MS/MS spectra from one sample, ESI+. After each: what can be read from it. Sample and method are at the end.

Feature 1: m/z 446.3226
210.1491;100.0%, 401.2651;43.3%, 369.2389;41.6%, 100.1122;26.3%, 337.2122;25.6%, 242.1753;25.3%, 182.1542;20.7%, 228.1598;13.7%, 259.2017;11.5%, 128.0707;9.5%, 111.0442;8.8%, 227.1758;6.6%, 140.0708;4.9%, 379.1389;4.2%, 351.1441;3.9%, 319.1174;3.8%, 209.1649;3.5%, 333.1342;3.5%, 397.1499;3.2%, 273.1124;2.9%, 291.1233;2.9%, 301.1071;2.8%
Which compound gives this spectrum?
Precursor loses C2H7N to 401.2651. Candidate ion formulas, none certain: C22H44N3O6+ (78% of fragment height). If right, neutral C22H43N3O6, [M+H]+. Assuming C22H44N3O6+: peaks explained: 401.2651 C20H37N2O6+, 369.2389 C19H33N2O5+, 259.2017 C13H27N2O3+, 242.1753 C13H24NO3+, 228.1598 C12H22NO3+, 227.1758 C12H23N2O2+, 210.1491 C12H20NO2+, 182.1542 C11H20NO+, 140.0708 C7H10NO2+, 128.0707 C6H10NO2+, 111.0442 C6H7O2+, 100.1122 C6H14N+. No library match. Retention 6.4 min.

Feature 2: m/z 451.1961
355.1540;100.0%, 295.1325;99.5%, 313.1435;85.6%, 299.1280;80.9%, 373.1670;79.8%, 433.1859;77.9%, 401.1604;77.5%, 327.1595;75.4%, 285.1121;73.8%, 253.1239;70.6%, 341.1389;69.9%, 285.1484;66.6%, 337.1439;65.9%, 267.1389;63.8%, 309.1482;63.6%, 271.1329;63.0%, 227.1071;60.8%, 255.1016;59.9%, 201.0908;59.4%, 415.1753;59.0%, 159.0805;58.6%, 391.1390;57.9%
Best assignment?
Tentative composition C23H31O9+. (p = 0.89). Retention 6.8 min.
Peak formulas, by exact mass: 159.0805 C11H11O+; 201.0908 C13H13O2+; 227.1071 C15H15O2+; 255.1016 C16H15O3+ (C7H16O6 lost); 267.1389 C18H19O2+ (C5H12O7 lost); 271.1329 C17H19O3+ (C6H12O6 lost); 285.1121 C17H17O4+ (C6H14O5 lost); 285.1484 C18H21O3+ (C5H10O6 lost); 299.1280 C18H19O4+ (C5H12O5 lost); 309.1482 C20H21O3+ (C3H10O6 lost); 313.1435 C19H21O4+ (C4H10O5 lost); 327.1595 C20H23O4+ (C3H8O5 lost); 337.1439 C21H21O4+ (C2H10O5 lost); 341.1389 C20H21O5+ (C3H10O4 lost); 355.1540 C21H23O5+ (C2H8O4 lost); 391.1390 C20H23O8+ (C3H8O lost); 401.1604 C22H25O7+ (CH6O2 lost); 415.1753 C23H27O7+ (2 H2O lost); 433.1859 C23H29O8+ (H2O lost)

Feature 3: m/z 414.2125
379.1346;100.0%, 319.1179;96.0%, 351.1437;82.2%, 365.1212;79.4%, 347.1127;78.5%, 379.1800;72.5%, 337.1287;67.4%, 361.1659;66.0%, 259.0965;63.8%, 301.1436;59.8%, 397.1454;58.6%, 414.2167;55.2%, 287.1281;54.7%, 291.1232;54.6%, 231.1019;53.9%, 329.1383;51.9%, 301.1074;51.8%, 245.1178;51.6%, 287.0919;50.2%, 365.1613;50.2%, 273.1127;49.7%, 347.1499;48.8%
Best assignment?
Likely formula C20H28O8 ([M+NH4]+, ion C20H32NO8+). Retention 6.1 min.

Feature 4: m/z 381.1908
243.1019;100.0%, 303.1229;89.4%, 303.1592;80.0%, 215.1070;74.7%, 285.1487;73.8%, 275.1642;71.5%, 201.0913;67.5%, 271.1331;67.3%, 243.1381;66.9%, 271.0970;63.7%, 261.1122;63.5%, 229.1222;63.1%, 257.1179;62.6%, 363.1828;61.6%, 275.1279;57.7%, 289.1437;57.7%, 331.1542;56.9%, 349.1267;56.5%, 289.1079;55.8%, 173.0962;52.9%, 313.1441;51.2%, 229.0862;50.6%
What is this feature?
Likely formula C20H28O7 ([M+H]+, ion C20H29O7+). (p = 0.95). Retention 6.9 min.
Peak formulas, by exact mass: 173.0962 C12H13O+; 201.0913 C13H13O2+ (C7H16O5 lost); 215.1070 C14H15O2+ (C6H14O5 lost); 229.1222 C15H17O2+ (C5H12O5 lost); 243.1381 C16H19O2+ (C4H10O5 lost); 261.1122 C15H17O4+ (C5H12O3 lost); 271.1331 C17H19O3+ (C3H10O4 lost); 275.1279 C16H19O4+ (C4H10O3 lost); 275.1642 C17H23O3+ (C3H6O4 lost); 285.1487 C18H21O3+ (C2H8O4 lost); 289.1437 C17H21O4+ (C3H8O3 lost); 303.1229 C17H19O5+ (C3H10O2 lost); 303.1592 C18H23O4+ (C2H6O3 lost); 313.1441 C19H21O4+ (CH8O3 lost); 331.1542 C19H23O5+ (CH6O2 lost)

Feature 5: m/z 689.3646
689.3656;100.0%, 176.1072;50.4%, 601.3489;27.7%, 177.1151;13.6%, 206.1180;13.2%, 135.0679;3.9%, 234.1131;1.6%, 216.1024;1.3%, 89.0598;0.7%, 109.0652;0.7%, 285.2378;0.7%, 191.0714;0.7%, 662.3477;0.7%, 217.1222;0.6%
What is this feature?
Candidate ion formulas, none certain: C36H53N2O11+ (91% of fragment height). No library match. Retention 6.5 min.

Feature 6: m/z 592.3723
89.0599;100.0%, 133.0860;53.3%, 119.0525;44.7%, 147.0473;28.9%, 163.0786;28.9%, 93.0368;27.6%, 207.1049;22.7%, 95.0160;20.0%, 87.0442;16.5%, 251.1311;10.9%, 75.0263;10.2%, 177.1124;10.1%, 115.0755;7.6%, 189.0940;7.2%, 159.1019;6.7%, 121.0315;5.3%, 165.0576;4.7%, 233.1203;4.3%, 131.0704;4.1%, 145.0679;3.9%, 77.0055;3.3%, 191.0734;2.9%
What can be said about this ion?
Small ions: 159.1019 C8H15O3+, 133.0860 C6H13O3+, 115.0755 C6H11O2+, 89.0599 C4H9O2+, 87.0442 C4H7O2+. No confident formula. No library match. Retention 6.2 min.

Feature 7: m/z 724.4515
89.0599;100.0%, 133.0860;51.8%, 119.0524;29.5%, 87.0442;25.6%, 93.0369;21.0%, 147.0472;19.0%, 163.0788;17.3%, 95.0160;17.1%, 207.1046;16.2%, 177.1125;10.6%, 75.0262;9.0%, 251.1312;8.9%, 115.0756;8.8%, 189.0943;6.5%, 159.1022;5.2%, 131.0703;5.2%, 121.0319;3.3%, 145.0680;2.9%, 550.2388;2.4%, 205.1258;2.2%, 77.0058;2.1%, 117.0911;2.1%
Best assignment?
Small ions: 159.1022 C8H15O3+, 133.0860 C6H13O3+, 131.0703 C6H11O3+, 115.0756 C6H11O2+, 89.0599 C4H9O2+, 87.0442 C4H7O2+. No confident formula. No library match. Retention 6.5 min.

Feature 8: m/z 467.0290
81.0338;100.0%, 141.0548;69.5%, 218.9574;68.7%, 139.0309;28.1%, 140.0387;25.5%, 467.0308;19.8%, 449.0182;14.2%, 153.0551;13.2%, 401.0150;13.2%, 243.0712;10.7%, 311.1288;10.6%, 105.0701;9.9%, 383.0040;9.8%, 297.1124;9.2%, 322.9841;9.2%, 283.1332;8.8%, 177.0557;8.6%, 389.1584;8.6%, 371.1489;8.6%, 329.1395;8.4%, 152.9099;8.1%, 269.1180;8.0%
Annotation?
Precursor loses H2O to 449.0182. Small ions: 153.0551 C8H9O3+, 141.0548 C7H9O3+, 105.0701 C8H9+, 81.0338 C5H5O+. No confident formula. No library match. Retention 6.7 min.

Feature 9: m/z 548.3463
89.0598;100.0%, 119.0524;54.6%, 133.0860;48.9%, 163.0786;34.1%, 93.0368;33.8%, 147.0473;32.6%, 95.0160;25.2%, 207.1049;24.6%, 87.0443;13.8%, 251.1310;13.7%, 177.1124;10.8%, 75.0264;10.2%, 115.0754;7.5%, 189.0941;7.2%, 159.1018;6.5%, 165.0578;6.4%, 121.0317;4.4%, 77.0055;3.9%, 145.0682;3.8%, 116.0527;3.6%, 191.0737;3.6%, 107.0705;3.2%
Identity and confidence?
Small ions: 159.1018 C8H15O3+, 133.0860 C6H13O3+, 115.0754 C6H11O2+, 89.0598 C4H9O2+, 87.0443 C4H7O2+. No confident formula. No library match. Retention 6.1 min.

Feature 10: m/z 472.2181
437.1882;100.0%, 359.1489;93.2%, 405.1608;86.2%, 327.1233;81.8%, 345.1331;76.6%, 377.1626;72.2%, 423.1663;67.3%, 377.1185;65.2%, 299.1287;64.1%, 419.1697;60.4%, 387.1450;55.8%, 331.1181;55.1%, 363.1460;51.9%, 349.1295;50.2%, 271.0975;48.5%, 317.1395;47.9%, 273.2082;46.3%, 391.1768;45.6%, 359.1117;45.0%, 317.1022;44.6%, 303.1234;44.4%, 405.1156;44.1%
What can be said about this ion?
Ion formula C22H34NO10+; adduct and structure open. (p = 0.99). Retention 6.2 min.
Peak formulas, by exact mass: 273.2082 C18H27NO+•; 327.1233 C19H19O5+ (C3H15NO5 lost); 345.1331 C19H21O6+ (C3H13NO4 lost); 359.1117 C19H19O7+ (C3H15NO3 lost); 359.1489 C20H23O6+ (C2H11NO4 lost); 387.1450 C21H23O7+ (CH11NO3 lost); 419.1697 C22H27O8+ (2 H2O + NH3 lost); 423.1663 C21H27O9+ (CH7NO lost)

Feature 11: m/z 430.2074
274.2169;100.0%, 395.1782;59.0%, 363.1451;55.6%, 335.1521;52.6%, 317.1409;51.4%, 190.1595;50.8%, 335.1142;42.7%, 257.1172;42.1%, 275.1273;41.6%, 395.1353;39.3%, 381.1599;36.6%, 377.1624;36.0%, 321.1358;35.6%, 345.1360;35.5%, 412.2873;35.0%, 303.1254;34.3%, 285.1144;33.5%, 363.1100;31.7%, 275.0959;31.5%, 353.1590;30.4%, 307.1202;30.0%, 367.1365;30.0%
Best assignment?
Ion formula C20H32NO9+; adduct and structure open. A better scan would help confirm this. Retention 6.1 min.

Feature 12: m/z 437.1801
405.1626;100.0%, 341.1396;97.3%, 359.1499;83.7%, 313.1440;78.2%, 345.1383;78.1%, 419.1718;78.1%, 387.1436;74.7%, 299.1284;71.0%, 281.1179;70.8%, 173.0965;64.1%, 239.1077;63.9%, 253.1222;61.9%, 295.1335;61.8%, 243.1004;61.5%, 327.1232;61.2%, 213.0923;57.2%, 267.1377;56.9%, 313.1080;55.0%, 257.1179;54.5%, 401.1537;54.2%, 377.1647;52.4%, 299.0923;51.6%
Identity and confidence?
Ion formula C22H29O9+; adduct and structure open. (p = 0.97). Retention 6.0 min.
Peak formulas, by exact mass: 173.0965 C12H13O+; 239.1077 C16H15O2+ (C6H14O7 lost); 253.1222 C17H17O2+ (C5H12O7 lost); 257.1179 C16H17O3+ (C6H12O6 lost); 267.1377 C18H19O2+ (C4H10O7 lost); 295.1335 C19H19O3+ (C3H10O6 lost); 299.1284 C18H19O4+ (C4H10O5 lost); 313.1440 C19H21O4+ (C3H8O5 lost); 327.1232 C19H19O5+ (C3H10O4 lost); 341.1396 C20H21O5+ (C2H8O4 lost); 359.1499 C20H23O6+ (C2H6O3 lost); 387.1436 C21H23O7+ (CH6O2 lost); 419.1718 C22H27O8+ (H2O lost)

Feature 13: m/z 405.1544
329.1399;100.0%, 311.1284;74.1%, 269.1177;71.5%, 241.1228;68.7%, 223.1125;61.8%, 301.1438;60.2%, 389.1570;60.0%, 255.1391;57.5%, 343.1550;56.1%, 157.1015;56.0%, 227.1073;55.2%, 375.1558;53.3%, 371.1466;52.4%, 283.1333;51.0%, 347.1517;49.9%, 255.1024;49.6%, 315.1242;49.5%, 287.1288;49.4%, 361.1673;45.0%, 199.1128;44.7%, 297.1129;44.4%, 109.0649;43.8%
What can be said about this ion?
Ion formula C21H25O8+; adduct and structure open. A better scan would help confirm this. (p = 0.92). Retention 6.2 min.
Peak formulas, by exact mass: 109.0649 C7H9O+; 157.1015 C12H13+; 199.1128 C14H15O+; 223.1125 C16H15O+ (C5H10O7 lost); 227.1073 C15H15O2+ (C6H10O6 lost); 241.1228 C16H17O2+ (C5H8O6 lost); 255.1024 C16H15O3+ (C5H10O5 lost); 255.1391 C17H19O2+ (C4H6O6 lost); 269.1177 C17H17O3+ (C4H8O5 lost); 283.1333 C18H19O3+ (C3H6O5 lost); 287.1288 C17H19O4+ (C4H6O4 lost); 297.1129 C18H17O4+ (C3H8O4 lost); 301.1438 C18H21O4+ (C3H4O4 lost); 311.1284 C19H19O4+ (C2H6O4 lost); 343.1550 C20H23O5+ (CH2O3 lost)

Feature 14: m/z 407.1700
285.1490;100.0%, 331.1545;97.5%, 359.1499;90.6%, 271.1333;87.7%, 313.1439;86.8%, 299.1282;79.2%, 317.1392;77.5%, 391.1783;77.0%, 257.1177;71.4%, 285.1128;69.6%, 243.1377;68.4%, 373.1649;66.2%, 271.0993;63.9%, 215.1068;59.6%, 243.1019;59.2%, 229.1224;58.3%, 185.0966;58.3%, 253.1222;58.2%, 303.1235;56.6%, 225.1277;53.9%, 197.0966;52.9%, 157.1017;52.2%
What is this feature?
Tentative composition C21H27O8+. (p = 0.88). Retention 6.6 min.
Peak formulas, by exact mass: 157.1017 C12H13+; 185.0966 C13H13O+; 197.0966 C14H13O+; 215.1068 C14H15O2+ (C7H12O6 lost); 225.1277 C16H17O+ (C5H10O7 lost); 229.1224 C15H17O2+ (C6H10O6 lost); 243.1019 C15H15O3+ (C6H12O5 lost); 243.1377 C16H19O2+ (C5H8O6 lost); 253.1222 C17H17O2+ (C4H10O6 lost); 257.1177 C16H17O3+ (C5H10O5 lost); 271.1333 C17H19O3+ (C4H8O5 lost); 285.1128 C17H17O4+ (C4H10O4 lost); 285.1490 C18H21O3+ (C3H6O5 lost); 299.1282 C18H19O4+ (C3H8O4 lost); 303.1235 C17H19O5+ (C4H8O3 lost); 313.1439 C19H21O4+ (C2H6O4 lost); 317.1392 C18H21O5+ (C3H6O3 lost); 331.1545 C19H23O5+ (C2H4O3 lost); 359.1499 C20H23O6+ (CH4O2 lost)

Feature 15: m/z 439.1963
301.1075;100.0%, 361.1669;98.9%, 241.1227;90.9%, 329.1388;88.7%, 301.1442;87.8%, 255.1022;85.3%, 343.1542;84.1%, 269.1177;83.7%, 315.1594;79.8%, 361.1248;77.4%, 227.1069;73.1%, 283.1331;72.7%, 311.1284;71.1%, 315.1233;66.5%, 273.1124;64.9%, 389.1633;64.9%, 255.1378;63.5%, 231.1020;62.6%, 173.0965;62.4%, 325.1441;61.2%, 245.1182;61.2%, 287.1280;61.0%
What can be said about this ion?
Tentative composition C22H31O9+. (p = 0.90). Retention 6.9 min.
Peak formulas, by exact mass: 173.0965 C12H13O+; 227.1069 C15H15O2+; 231.1020 C14H15O3+; 241.1227 C16H17O2+ (C6H14O7 lost); 245.1182 C15H17O3+ (C7H14O6 lost); 255.1378 C17H19O2+ (C5H12O7 lost); 273.1124 C16H17O4+ (C6H14O5 lost); 287.1280 C17H19O4+ (C5H12O5 lost); 301.1442 C18H21O4+ (C4H10O5 lost); 311.1284 C19H19O4+ (C3H12O5 lost); 315.1594 C19H23O4+ (C3H8O5 lost); 325.1441 C20H21O4+ (C2H10O5 lost); 329.1388 C19H21O5+ (C3H10O4 lost); 343.1542 C20H23O5+ (C2H8O4 lost)

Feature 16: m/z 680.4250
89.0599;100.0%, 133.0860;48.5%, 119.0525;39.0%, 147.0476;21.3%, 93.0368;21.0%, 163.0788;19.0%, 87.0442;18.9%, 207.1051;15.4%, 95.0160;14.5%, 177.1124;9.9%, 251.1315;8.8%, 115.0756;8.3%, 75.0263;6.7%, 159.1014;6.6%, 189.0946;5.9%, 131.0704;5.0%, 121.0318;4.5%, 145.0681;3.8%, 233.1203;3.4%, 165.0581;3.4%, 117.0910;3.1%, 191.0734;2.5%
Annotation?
Small ions: 159.1014 C8H15O3+, 133.0860 C6H13O3+, 131.0704 C6H11O3+, 115.0756 C6H11O2+, 89.0599 C4H9O2+, 87.0442 C4H7O2+. No confident formula. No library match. Retention 6.4 min.

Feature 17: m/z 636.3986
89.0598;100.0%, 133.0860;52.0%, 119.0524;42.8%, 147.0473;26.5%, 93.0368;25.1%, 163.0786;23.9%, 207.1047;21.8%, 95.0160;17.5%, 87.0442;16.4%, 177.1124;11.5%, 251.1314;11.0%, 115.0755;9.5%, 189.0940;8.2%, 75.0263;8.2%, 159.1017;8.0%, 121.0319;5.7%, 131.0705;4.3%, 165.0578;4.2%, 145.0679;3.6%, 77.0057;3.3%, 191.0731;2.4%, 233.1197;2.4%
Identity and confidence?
Small ions: 159.1017 C8H15O3+, 133.0860 C6H13O3+, 115.0755 C6H11O2+, 89.0598 C4H9O2+, 87.0442 C4H7O2+. No confident formula. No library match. Retention 6.3 min.

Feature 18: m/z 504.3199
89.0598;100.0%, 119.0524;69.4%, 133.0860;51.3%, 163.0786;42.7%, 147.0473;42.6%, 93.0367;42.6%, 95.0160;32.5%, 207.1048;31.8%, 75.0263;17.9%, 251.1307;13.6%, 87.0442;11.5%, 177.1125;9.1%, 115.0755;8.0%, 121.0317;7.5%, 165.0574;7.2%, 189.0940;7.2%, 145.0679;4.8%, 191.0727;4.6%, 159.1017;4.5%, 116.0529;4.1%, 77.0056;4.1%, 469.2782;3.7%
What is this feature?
Small ions: 133.0860 C6H13O3+, 115.0755 C6H11O2+, 89.0598 C4H9O2+, 87.0442 C4H7O2+. No confident formula. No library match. Retention 6.0 min.

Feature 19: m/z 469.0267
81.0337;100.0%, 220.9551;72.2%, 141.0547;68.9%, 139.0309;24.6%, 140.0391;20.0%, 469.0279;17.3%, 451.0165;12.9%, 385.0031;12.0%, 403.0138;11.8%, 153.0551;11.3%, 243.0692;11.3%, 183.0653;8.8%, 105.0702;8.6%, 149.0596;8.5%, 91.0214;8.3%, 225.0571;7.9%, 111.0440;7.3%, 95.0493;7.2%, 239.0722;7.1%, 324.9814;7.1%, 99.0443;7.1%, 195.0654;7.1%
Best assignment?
Precursor loses H2O to 451.0165. Small ions: 153.0551 C8H9O3+, 141.0547 C7H9O3+, 111.0440 C6H7O2+, 105.0702 C8H9+, 99.0443 C5H7O2+, 95.0493 C6H7O+, 81.0337 C5H5O+. No confident formula. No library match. Retention 6.7 min.

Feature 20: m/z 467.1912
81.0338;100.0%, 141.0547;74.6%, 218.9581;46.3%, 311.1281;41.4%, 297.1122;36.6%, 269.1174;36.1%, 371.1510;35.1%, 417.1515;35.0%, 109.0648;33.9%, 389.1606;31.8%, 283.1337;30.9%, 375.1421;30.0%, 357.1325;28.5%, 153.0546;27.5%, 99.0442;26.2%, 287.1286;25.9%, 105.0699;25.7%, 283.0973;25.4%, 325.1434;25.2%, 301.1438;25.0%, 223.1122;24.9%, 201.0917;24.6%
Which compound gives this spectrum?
Likely formula C23H30O10 ([M+H]+, ion C23H31O10+). A better scan would help confirm this. (p = 0.80). Retention 6.8 min.
Peak formulas, by exact mass: 81.0338 C5H5O+; 99.0442 C5H7O2+; 105.0699 C8H9+; 109.0648 C7H9O+; 141.0547 C7H9O3+; 153.0546 C8H9O3+; 201.0917 C13H13O2+; 223.1122 C16H15O+; 269.1174 C17H17O3+ (C6H14O7 lost); 283.1337 C18H19O3+ (C5H12O7 lost); 287.1286 C17H19O4+ (C6H12O6 lost); 301.1438 C18H21O4+ (C5H10O6 lost); 325.1434 C20H21O4+ (C3H10O6 lost); 357.1325 C20H21O6+ (C3H10O4 lost); 389.1606 C21H25O7+ (C2H6O3 lost)

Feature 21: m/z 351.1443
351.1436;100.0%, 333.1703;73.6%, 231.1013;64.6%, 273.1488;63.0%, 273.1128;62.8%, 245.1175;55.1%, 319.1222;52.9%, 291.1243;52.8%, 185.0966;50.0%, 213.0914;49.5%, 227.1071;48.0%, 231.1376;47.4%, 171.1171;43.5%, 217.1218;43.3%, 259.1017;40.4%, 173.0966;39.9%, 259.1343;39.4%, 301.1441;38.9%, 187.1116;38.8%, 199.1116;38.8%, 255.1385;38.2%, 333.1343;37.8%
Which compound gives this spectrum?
Likely formula C18H22O7 ([M+H]+, ion C18H23O7+). (p = 0.89). Retention 6.7 min.
Peak formulas, by exact mass: 171.1171 C13H15+ (C5H8O7 lost); 173.0966 C12H13O+ (C6H10O6 lost); 185.0966 C13H13O+ (C5H10O6 lost); 187.1116 C13H15O+ (C5H8O6 lost); 199.1116 C14H15O+ (C4H8O6 lost); 213.0914 C14H13O2+ (C4H10O5 lost); 217.1218 C14H17O2+ (C4H6O5 lost); 227.1071 C15H15O2+ (C3H8O5 lost); 231.1013 C14H15O3+ (C4H8O4 lost); 231.1376 C15H19O2+ (C3H4O5 lost); 245.1175 C15H17O3+ (C3H6O4 lost); 255.1385 C17H19O2+ (CH4O5 lost); 273.1128 C16H17O4+ (C2H6O3 lost); 273.1488 C17H21O3+ (CH2O4 lost); 333.1343 C18H21O6+ (H2O lost); 351.1436 C18H23O7+ (precursor)

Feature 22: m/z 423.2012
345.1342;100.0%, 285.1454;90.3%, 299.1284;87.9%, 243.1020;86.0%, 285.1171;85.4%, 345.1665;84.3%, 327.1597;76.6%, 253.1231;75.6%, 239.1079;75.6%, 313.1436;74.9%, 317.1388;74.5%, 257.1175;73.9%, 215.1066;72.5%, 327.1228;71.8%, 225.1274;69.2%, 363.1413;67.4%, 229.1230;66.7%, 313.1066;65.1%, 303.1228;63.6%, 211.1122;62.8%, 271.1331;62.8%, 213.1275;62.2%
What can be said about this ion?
Reads as calcium adduct ion (CaC16H35N2O8+). (p = 0.58). Retention 7.0 min.

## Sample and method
Source given for the study: environmental samples
MS platform: Q Exactive
Study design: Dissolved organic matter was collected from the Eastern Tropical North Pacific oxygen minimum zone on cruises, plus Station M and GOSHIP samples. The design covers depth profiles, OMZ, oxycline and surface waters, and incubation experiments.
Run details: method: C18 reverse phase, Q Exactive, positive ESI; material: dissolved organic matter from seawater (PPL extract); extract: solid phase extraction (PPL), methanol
Title: Lab ETNP 2017 and 2018
Accession: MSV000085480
